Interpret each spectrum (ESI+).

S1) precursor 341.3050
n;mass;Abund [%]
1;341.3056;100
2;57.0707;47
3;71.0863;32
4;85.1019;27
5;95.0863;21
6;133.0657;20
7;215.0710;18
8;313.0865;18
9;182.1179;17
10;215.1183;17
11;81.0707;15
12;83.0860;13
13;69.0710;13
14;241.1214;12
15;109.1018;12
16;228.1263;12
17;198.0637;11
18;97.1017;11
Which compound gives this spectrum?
The ion is C21H41O3+. RT = 12.1 min

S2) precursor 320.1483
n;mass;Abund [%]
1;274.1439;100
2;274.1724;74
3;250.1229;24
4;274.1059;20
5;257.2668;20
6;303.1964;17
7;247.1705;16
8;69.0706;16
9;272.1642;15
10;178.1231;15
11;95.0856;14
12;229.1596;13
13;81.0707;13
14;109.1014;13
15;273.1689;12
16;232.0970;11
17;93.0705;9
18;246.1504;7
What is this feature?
Best ion formula, uncertain: C17H22NO5+. Another ion of the same compound would help confirm this. RT = 12.1 min

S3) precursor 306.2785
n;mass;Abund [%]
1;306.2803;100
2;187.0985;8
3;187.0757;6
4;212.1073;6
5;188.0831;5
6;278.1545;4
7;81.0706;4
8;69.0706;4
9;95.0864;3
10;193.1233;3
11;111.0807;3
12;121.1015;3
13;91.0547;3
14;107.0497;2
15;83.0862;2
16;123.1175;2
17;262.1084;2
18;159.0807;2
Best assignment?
Best ion formula, uncertain: C20H36NO+. This scan alone may not settle the call. RT = 12.1 min

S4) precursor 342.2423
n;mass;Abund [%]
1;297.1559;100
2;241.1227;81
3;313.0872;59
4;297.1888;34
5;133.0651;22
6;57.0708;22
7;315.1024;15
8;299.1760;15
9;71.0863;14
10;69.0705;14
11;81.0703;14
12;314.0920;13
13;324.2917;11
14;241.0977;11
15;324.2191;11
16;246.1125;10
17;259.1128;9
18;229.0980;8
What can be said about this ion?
Small ions: 81.0703 C6H9+, 71.0863 C5H11+, 69.0705 C5H9+. No confident formula. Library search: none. RT = 12.1 min

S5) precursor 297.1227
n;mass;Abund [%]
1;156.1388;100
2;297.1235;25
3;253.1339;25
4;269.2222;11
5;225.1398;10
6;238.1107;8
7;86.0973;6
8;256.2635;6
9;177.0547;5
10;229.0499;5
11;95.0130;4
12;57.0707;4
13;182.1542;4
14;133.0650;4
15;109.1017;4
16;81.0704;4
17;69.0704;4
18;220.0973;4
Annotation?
Mass differences fit CO2 to 253.1339. Small ions: 156.1388 C9H18NO+, 86.0973 C5H12N+. No confident formula. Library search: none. RT = 12.1 min

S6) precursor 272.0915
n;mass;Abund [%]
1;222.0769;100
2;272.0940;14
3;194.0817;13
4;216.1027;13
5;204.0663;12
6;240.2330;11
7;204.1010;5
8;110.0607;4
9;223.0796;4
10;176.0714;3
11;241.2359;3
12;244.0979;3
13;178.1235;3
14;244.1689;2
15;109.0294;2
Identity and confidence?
Tentative formulas, best first: C15H14NO4+ 0.87. The first would be C15H13NO4 as [M+H]+. Assuming C15H14NO4+: main product ions: 222.0769 C11H12NO4+, 216.1027 C13H14NO2+, 204.0663 C11H10NO3+. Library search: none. RT = 12.1 min

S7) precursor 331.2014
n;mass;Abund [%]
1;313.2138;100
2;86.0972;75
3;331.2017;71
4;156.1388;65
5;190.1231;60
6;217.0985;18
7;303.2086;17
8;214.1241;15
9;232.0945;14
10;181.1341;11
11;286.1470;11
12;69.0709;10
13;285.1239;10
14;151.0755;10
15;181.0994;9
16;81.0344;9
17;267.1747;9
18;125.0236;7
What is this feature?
Mass differences fit CO to 303.2086. Small ions: 156.1388 C9H18NO+, 125.0236 C6H5O3+, 86.0972 C5H12N+, 81.0344 C5H5O+. No confident formula. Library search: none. RT = 12.1 min

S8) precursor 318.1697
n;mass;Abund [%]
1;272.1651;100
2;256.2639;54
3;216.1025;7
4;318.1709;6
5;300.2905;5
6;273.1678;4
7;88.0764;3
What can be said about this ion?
Best ion formula, uncertain: C18H24NO4+. Another ion of the same compound would help confirm this. RT = 12.1 min.
Fragment ions: 216.1025 C13H14NO2+; 272.1651 C17H22NO2+ (loss of CH2O2); 318.1709 C18H24NO4+ precursor

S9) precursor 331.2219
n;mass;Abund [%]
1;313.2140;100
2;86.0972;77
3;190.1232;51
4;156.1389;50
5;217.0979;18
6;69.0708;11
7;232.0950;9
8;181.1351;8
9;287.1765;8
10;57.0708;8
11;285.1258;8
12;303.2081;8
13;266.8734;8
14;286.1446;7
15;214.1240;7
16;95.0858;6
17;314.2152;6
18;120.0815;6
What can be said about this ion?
Mass differences fit H2O to 313.2140. Tentative formulas, best first: C16H31N2O5+ 0.84. The first would be C16H30N2O5 as [M+H]+. Assuming C16H31N2O5+: main product ions: 313.2140 C16H29N2O4+, 214.1240 C14H16NO+, 181.1351 C10H17N2O+, 156.1389 C9H18NO+, 120.0815 C8H10N+, 95.0858 C7H11+, 86.0972 C5H12N+, 69.0708 C5H9+, 57.0708 C4H9+. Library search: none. RT = 12.1 min

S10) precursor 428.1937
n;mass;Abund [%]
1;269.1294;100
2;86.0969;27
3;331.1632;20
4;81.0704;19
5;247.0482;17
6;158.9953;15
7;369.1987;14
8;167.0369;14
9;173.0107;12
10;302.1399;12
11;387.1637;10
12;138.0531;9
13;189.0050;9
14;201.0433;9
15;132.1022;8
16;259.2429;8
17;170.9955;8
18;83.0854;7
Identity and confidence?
Small ions: 132.1022 C6H14NO2+, 86.0969 C5H12N+, 83.0854 C6H11+, 81.0704 C6H9+. No confident formula. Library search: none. RT = 12.1 min

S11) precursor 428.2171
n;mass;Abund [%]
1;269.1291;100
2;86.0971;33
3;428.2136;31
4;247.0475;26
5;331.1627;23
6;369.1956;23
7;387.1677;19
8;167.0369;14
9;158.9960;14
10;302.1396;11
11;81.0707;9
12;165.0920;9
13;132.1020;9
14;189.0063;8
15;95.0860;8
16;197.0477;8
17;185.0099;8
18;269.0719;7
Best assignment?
Small ions: 165.0920 C10H13O2+, 95.0860 C7H11+, 86.0971 C5H12N+, 81.0707 C6H9+. No confident formula. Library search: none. RT = 12.1 min

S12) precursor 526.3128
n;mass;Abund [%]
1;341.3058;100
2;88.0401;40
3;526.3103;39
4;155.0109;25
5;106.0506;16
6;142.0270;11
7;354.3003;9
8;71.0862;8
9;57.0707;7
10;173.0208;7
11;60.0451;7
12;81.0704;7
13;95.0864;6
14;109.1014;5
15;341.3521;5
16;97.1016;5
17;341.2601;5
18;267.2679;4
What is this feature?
A weak lead: LPS 18:0, C24H48NO9P, [M+H]+. RT = 12.1 min.
Fragment ions: 57.0707 C4H9+; 60.0451 C2H6NO+; 71.0862 C5H11+; 81.0704 C6H9+; 88.0401 C3H6NO2+; 95.0864 C7H11+; 97.1016 C7H13+; 106.0506 C3H8NO3+; 109.1014 C8H13+; 142.0270 C2H9NO4P+; 155.0109 C3H8O5P+; 173.0208 C3H10O6P+; 341.3058 C21H41O3+; 526.3103 C24H49NO9P+ precursor

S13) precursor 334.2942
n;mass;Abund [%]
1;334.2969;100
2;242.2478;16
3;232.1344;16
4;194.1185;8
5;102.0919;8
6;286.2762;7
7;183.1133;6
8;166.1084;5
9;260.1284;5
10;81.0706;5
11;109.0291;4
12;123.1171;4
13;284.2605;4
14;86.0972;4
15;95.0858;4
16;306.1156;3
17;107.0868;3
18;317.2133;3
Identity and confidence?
Best ion formula, uncertain: C18H40NO4+. This scan alone may not settle the call. RT = 12.1 min

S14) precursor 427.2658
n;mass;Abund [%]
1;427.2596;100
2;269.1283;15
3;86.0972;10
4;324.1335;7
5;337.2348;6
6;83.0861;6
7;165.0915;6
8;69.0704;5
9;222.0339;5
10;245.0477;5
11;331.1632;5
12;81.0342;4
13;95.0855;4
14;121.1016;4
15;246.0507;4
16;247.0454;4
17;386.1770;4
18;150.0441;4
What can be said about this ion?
Small ions: 121.1016 C9H13+, 95.0855 C7H11+, 86.0972 C5H12N+, 83.0861 C6H11+, 81.0342 C5H5O+, 69.0704 C5H9+. No confident formula. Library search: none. RT = 12.1 min

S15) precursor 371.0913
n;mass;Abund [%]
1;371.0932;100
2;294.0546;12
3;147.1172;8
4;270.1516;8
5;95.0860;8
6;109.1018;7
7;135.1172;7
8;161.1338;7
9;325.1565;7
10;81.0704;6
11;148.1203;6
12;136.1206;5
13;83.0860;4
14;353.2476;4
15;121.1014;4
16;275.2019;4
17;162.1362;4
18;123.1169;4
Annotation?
Small ions: 147.1172 C11H15+, 135.1172 C10H15+, 123.1169 C9H15+, 121.1014 C9H13+, 109.1018 C8H13+, 95.0860 C7H11+, 83.0860 C6H11+, 81.0704 C6H9+. No confident formula. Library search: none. RT = 12.1 min

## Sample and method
Source given for the study: cereal vinegar sediment (food)
Mass spectrometer: Q Exactive HF-X
Extract: 80% methanol
Material: cereal vinegar sediment
Method: positive mode, HSS T3, Q Exactive HF-X
Title: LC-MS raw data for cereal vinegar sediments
